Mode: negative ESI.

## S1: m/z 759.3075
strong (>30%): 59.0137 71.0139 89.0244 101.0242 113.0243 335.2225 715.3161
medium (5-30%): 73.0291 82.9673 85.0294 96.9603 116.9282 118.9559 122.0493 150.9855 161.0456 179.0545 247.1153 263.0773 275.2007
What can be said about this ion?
Ion C35H51O18-, likely [M-H]- of C35H52O18; structure open. Energy setting: 27.5.

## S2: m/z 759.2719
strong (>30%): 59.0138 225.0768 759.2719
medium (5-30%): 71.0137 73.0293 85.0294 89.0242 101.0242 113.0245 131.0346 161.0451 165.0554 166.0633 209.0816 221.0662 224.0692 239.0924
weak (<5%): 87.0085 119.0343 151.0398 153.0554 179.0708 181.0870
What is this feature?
Ion C34H47O19-, likely [M-H]- of C34H48O19; structure open. Energy setting: 27.5.

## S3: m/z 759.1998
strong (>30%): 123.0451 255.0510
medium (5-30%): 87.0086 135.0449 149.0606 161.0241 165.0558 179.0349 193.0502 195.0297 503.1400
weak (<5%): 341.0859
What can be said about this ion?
Fragments with one fitting formula: 123.0451 C7H7O2-, 87.0086 C3H3O3-. Formula: undetermined. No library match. Energy setting: 27.5.

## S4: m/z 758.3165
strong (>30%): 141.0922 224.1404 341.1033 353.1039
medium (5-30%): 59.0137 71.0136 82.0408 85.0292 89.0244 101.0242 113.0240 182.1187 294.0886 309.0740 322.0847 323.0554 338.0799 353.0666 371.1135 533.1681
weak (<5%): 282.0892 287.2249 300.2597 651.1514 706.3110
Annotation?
Fragments with one fitting formula: 141.0922 C8H13O2-, 101.0242 C4H5O3-, 82.0408 C3H4N3-, 71.0136 C3H3O2-, 59.0137 C2H3O2-. Formula: undetermined. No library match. Energy setting: 27.5.

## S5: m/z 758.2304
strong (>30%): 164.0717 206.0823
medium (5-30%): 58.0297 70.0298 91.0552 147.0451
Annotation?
Fragments with one fitting formula: 91.0552 C7H7-, 70.0298 C3H4NO-, 58.0297 C2H4NO-. Ranked ion formulas (unconfirmed): C36H40NO17-, score 0.89. The first would be C36H41NO17 as [M-H]-. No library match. Energy setting: 27.5.

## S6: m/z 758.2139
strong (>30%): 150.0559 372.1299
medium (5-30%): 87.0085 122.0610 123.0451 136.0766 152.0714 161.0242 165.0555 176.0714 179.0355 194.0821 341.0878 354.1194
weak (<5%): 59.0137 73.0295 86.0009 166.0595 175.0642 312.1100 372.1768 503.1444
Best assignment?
Fragments with one fitting formula: 150.0559 C8H8NO2-, 136.0766 C8H10NO-, 123.0451 C7H7O2-, 122.0610 C7H8NO-, 87.0085 C3H3O3-. Formula: undetermined. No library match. Energy setting: 27.5.

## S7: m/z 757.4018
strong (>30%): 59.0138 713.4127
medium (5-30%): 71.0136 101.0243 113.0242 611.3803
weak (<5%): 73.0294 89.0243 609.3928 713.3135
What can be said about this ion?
Neutral losses: CO2 to 713.4127. Tentative composition C38H61O15-. Energy setting: 27.5.

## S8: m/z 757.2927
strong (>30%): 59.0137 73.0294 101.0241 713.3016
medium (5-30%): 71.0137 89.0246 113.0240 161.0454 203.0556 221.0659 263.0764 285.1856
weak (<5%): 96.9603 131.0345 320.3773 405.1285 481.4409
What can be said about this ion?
Tentative composition C35H49O18-. Energy setting: 27.5.

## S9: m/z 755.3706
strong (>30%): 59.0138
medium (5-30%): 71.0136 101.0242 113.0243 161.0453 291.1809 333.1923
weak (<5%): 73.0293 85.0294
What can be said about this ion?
Tentative composition C34H59O18-. Energy setting: 27.5.

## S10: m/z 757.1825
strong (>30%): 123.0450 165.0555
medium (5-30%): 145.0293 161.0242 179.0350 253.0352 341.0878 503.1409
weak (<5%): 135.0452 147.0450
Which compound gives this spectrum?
Tentative composition C32H37O21-. Energy setting: 27.5.

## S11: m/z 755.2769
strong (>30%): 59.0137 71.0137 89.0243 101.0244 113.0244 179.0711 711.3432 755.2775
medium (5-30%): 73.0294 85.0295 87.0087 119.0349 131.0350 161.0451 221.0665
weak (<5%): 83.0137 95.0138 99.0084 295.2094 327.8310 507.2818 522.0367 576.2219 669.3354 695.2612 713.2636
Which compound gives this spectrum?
Fragments with one fitting formula: 113.0244 C5H5O3-, 101.0244 C4H5O3-, 89.0243 C3H5O3-, 71.0137 C3H3O2-, 59.0137 C2H3O2-. Ranked ion formulas (unconfirmed): C35H47O18-, score 0.77; C28H52O21P-, score 0.16. The first would be C35H48O18 as [M-H]-. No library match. Energy setting: 27.5.

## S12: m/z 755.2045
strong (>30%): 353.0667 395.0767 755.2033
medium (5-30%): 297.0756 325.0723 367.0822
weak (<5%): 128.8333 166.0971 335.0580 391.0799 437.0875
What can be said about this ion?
Tentatively O=c1cc(-c2ccc(O)cc2)oc2c(C3OC(CO)C(O)C(O)C3O)c(O)c(C3OC(COC4OC(CO)C(O)C(O)C4O)C(O)C(O)C3O)c(O)c12 or a related isomer (C33H40O20, [M-H]-). Energy setting: 27.5.

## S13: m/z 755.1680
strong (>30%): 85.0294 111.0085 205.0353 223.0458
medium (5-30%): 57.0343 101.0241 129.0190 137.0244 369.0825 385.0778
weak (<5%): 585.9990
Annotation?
Fragments with one fitting formula: 111.0085 C5H3O3-, 101.0241 C4H5O3-, 85.0294 C4H5O2-, 57.0343 C3H5O-. Formula: undetermined. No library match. Energy setting: 27.5.

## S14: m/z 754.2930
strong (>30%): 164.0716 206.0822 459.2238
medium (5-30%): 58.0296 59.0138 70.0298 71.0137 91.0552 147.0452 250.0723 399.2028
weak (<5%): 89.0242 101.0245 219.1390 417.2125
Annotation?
Fragments with one fitting formula: 91.0552 C7H7-, 71.0137 C3H3O2-, 70.0298 C3H4NO-, 59.0138 C2H3O2-, 58.0296 C2H4NO-. Ranked ion formulas (unconfirmed): C35H48NO17-, score 0.87. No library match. Energy setting: 27.5.

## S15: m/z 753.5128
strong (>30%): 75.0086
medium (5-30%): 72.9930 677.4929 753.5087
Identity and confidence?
Fragments with one fitting formula: 75.0086 C2H3O3-, 72.9930 C2HO3-. Ranked ion formulas (unconfirmed): C49H69O6-, score 0.14. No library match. Energy setting: 27.5.

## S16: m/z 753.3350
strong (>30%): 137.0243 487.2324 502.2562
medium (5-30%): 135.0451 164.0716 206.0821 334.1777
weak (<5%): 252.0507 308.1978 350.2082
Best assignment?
Ranked ion formulas (unconfirmed): C38H49N4O12-, score 0.08. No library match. Energy setting: 27.5.

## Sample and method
Source given for the study: Selaginella moellendorffii
Acquired on: Q Exactive
Dataset: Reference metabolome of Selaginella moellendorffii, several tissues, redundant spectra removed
